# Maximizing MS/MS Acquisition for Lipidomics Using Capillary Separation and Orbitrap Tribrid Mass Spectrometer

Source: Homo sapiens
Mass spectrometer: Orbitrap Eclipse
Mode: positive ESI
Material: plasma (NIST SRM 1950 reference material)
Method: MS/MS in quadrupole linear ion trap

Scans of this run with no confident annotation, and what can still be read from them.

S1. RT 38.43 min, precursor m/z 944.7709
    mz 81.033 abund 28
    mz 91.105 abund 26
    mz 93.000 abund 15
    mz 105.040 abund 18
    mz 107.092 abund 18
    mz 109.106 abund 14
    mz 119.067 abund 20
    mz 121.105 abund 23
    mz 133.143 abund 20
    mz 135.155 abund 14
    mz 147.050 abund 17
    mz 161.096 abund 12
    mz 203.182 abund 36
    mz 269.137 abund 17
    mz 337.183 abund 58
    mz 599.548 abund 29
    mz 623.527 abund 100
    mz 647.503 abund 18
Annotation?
Ion formula C61H102NO6+; adduct and structure open.

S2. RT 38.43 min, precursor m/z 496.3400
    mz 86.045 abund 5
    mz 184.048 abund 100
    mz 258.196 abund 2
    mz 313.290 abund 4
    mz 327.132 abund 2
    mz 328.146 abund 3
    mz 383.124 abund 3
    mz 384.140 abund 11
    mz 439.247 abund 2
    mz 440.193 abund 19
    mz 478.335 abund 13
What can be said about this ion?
Best ion formula, uncertain: C24H51NO7P+. Estimated probability 0.52.

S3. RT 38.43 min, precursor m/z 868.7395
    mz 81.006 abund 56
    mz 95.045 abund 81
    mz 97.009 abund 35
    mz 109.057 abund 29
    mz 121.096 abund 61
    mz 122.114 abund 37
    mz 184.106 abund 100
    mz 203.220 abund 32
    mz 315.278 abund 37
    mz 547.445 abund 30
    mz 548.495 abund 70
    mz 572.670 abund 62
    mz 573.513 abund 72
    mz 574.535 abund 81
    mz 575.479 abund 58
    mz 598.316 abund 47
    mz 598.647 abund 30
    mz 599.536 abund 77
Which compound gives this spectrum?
Best ion formula, uncertain: C55H98NO6+.

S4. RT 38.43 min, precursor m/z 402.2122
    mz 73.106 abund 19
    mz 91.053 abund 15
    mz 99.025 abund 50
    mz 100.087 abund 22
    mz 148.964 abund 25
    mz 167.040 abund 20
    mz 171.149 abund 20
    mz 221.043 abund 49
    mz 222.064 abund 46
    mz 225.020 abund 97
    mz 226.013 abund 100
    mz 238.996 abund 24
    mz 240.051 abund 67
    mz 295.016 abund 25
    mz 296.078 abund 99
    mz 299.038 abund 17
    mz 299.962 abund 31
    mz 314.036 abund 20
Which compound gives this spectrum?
Reads as siloxane background ion. This scan alone may not settle the call. Estimated probability 0.93.

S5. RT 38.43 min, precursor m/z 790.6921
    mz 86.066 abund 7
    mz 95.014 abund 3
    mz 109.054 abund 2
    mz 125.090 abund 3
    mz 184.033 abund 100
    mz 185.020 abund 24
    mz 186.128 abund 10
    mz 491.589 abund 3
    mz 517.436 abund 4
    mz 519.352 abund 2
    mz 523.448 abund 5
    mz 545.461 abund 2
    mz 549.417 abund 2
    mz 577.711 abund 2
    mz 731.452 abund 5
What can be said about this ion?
Best ion formula, uncertain: C49H92NO6+. Much of the strong signal is not assigned to this ion.

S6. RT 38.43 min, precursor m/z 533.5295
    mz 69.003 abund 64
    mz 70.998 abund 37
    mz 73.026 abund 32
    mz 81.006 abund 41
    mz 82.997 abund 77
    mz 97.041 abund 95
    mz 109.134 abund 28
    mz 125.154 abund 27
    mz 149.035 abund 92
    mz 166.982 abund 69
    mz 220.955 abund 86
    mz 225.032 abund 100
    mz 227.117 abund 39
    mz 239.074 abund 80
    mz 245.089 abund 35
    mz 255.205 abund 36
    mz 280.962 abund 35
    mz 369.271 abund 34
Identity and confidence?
Best ion formula, uncertain: C36H69O2+. Much of the strong signal is not assigned to this ion.

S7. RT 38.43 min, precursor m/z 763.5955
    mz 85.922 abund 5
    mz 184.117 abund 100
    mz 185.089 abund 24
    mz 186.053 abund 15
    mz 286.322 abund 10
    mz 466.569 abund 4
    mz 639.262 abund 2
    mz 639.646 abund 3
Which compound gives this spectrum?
Best ion formula, uncertain: C41H84N2O8P+. Much of the strong signal is not assigned to this ion.

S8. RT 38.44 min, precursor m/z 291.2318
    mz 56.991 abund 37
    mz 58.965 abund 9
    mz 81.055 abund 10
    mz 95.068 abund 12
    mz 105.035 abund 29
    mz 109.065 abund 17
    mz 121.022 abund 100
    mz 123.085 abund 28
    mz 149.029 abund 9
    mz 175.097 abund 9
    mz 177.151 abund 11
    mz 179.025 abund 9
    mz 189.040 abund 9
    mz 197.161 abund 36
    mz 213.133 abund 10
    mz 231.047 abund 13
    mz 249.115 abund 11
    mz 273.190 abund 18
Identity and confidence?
Best ion formula, uncertain: C19H31O2+. Much of the strong signal is not assigned to this ion.

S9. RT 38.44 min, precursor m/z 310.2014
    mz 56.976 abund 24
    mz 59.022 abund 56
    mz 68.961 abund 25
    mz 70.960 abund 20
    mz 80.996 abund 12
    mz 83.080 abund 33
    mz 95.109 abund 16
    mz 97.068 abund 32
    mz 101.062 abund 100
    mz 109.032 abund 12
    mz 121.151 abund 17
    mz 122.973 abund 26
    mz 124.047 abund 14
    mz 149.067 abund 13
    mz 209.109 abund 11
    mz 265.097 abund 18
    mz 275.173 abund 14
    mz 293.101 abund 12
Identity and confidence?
Best ion formula, uncertain: C17H28NO4+. Much of the strong signal is not assigned to this ion.

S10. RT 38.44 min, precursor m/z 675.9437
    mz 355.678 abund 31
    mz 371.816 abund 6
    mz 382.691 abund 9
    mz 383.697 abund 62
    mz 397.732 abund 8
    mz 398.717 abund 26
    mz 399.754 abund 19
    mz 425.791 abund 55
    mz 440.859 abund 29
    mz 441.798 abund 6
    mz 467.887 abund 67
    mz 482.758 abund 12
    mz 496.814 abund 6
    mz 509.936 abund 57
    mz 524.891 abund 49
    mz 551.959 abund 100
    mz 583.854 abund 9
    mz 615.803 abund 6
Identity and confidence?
Reads as inorganic or metal-containing ion. Estimated probability 0.65.

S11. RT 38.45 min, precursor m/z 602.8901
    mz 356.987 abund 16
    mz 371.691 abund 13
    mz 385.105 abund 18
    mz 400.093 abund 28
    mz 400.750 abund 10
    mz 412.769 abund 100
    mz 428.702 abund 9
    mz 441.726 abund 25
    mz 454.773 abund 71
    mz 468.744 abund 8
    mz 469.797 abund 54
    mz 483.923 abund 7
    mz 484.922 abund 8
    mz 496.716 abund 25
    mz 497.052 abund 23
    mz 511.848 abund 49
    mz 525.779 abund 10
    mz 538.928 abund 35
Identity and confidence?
Reads as inorganic or metal-containing ion. Estimated probability 0.65.

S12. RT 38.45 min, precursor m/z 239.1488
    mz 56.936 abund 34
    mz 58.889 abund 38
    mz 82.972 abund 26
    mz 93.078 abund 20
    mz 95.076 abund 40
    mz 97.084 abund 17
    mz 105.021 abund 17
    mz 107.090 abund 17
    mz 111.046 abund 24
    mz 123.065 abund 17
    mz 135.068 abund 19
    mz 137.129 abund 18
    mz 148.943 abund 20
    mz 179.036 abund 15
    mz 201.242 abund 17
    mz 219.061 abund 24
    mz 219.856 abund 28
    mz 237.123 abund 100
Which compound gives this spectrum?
Not annotated.

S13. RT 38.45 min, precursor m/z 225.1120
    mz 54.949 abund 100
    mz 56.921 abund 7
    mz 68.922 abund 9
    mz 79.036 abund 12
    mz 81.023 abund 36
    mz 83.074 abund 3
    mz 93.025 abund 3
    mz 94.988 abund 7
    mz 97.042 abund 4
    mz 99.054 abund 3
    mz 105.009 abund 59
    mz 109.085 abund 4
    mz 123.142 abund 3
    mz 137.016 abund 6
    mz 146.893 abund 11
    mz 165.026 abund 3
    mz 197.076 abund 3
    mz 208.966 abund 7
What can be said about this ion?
Ion formula C12H17O4+; adduct and structure open. This scan alone may not settle the call.

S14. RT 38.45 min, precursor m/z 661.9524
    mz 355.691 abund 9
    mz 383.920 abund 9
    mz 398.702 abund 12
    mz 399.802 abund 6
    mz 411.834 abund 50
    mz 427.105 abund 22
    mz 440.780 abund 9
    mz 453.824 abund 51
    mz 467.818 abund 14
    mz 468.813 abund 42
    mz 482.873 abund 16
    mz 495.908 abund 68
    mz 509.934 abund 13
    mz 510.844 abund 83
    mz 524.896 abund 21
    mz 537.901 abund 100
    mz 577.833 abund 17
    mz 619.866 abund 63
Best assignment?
Reads as inorganic or metal-containing ion. Estimated probability 0.65.

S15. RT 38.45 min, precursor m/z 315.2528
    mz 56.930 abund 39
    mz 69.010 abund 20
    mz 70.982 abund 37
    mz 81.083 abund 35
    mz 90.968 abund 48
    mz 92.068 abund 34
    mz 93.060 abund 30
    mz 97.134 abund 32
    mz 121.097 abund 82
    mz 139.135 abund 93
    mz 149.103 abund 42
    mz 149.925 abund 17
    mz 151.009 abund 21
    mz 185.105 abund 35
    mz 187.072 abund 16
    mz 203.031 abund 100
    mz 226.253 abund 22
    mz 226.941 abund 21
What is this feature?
Best ion formula, uncertain: C18H35O4+. This scan alone may not settle the call. Much of the strong signal is not assigned to this ion.

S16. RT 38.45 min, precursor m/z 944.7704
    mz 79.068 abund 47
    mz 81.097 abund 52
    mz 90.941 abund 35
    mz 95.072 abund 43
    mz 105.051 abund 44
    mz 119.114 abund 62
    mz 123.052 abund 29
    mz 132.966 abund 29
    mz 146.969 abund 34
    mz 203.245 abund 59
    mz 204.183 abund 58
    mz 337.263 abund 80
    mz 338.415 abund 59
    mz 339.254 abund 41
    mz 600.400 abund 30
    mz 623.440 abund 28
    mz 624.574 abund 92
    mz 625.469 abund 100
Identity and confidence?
Best ion formula, uncertain: C61H102NO6+. Much of the strong signal is not assigned to this ion.

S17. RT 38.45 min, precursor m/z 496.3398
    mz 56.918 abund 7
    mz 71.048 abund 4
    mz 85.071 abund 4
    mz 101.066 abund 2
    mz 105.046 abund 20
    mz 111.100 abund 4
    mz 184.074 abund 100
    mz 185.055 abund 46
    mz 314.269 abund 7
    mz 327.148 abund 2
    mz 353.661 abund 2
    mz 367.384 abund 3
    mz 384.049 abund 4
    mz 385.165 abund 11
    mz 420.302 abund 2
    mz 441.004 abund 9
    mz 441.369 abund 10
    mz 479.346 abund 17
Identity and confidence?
Best ion formula, uncertain: C24H51NO7P+.

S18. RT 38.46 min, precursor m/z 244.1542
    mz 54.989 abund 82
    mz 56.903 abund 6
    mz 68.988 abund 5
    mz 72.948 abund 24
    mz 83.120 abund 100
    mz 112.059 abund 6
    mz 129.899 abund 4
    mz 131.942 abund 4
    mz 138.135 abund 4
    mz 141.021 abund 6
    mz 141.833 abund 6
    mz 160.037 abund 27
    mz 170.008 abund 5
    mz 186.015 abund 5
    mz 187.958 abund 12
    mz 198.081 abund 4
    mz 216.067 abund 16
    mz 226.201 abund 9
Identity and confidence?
Best ion formula, uncertain: C12H22NO4+. Much of the strong signal is not assigned to this ion.

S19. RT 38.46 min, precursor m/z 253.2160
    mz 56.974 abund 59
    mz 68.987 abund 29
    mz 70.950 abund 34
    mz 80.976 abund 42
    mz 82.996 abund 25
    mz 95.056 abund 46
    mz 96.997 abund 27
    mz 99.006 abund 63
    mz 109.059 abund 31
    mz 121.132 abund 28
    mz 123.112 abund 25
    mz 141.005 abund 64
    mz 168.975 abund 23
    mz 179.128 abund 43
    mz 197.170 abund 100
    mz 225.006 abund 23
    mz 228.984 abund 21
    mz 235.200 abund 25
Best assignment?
Best ion formula, uncertain: C16H29O2+. Much of the strong signal is not assigned to this ion.

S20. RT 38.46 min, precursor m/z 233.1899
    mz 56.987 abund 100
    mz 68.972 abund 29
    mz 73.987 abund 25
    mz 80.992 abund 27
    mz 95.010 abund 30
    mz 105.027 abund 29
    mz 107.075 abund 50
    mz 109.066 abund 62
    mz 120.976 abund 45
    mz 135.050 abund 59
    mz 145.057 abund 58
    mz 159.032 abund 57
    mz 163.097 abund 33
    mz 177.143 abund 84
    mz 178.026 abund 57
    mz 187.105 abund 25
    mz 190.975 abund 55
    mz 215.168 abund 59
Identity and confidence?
Best ion formula, uncertain: C16H25O+. This scan alone may not settle the call. Much of the strong signal is not assigned to this ion.

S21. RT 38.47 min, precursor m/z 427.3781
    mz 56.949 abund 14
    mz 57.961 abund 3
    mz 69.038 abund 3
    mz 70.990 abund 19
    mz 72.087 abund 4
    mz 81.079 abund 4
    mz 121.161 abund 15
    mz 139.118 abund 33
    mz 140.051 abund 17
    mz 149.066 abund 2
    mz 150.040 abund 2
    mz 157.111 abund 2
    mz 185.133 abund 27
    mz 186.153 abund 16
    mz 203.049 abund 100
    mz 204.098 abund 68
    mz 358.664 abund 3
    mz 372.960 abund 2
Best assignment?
Ion formula C26H51O4+; adduct and structure open. This scan alone may not settle the call. Much of the strong signal is not assigned to this ion.

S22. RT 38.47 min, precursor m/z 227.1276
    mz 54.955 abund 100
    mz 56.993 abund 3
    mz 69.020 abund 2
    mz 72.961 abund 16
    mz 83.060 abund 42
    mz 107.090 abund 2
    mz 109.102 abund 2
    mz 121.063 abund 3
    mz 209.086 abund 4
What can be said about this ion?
Ion formula C12H19O4+; adduct and structure open. This scan alone may not settle the call. Much of the strong signal is not assigned to this ion.

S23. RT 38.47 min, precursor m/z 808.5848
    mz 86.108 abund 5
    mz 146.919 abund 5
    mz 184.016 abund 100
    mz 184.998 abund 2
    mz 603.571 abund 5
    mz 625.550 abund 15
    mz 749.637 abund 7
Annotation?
Best ion formula, uncertain: C46H83NO8P+. Estimated probability 0.69.
Fragment ions: 184.016 C7H7NO3P+; 603.571 C40H75O3+

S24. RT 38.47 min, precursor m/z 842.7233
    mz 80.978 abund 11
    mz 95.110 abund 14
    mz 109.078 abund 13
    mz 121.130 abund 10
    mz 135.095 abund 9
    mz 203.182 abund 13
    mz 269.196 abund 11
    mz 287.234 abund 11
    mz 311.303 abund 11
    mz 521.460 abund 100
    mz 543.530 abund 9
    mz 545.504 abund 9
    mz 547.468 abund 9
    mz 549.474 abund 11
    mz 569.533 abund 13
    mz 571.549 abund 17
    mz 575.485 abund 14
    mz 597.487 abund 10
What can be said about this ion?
Ion formula C53H96NO6+; adduct and structure open.

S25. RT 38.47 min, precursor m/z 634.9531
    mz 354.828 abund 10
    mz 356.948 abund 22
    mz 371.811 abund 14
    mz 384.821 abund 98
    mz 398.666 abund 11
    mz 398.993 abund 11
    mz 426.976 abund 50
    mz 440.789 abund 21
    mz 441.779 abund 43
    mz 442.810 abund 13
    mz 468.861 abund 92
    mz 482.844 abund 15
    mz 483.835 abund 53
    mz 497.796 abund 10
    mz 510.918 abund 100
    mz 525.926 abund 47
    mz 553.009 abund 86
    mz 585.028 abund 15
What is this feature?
Reads as inorganic or metal-containing ion. Estimated probability 0.65.
